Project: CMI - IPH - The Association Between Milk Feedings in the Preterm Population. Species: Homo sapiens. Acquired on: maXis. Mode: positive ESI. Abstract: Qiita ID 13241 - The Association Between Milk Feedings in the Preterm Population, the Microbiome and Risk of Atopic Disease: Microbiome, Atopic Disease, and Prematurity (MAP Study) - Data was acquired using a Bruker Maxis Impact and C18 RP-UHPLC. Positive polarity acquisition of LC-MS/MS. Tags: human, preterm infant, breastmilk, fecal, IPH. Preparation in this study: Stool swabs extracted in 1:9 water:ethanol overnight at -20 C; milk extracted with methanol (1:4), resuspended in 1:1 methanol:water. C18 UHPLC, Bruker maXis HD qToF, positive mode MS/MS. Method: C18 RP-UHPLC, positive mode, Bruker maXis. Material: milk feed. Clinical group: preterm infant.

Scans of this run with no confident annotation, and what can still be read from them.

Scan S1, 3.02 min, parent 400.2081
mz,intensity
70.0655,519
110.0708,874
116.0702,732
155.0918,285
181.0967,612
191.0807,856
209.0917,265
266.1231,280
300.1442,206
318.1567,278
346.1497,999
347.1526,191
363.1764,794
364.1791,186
Fragments with one fitting formula: 155.0918 C6H11N4O+, 116.0702 C5H10NO2+, 70.0655 C4H8N+.

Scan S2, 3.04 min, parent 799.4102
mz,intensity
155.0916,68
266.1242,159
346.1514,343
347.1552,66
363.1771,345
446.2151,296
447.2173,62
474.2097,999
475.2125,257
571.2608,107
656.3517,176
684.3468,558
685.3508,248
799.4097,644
Tentative composition C37H55N10O10+.
Assigned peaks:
  155.0916 = C6H11N4O+
  266.1242 = C11H16N5O3+
  799.4097 = precursor

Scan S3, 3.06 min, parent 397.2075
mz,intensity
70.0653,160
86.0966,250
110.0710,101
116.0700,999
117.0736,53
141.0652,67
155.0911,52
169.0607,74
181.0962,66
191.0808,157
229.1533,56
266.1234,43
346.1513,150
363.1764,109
Ion C18H29N4O6+, likely [M+H]+ of C18H28N4O6; structure open. Class: Polypeptides.
Assigned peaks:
  70.0653 = C4H8N+
  86.0966 = C5H12N+
  110.0710 = C5H8N3+
  116.0700 = C5H10NO2+
  141.0652 = C6H9N2O2+
  169.0607 = C7H9N2O3+
  181.0962 = C9H13N2O2+
  191.0808 = C10H11N2O2+
  229.1533 = C11H21N2O3+
  346.1513 = C18H22N2O5+•
  363.1764 = C18H25N3O5+•
Structure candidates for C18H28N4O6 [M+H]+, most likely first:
  CC(C)CC(NC(=O)CNC(=O)C1CCC(=O)N1)C(=O)N1CCCC1C(=O)O (in silico) 10%
  CCC(C)C(NC(=O)CNC(=O)C1CCC(=O)N1)C(=O)N1CCCC1C(=O)O (in silico) 5%
  not listed 85%
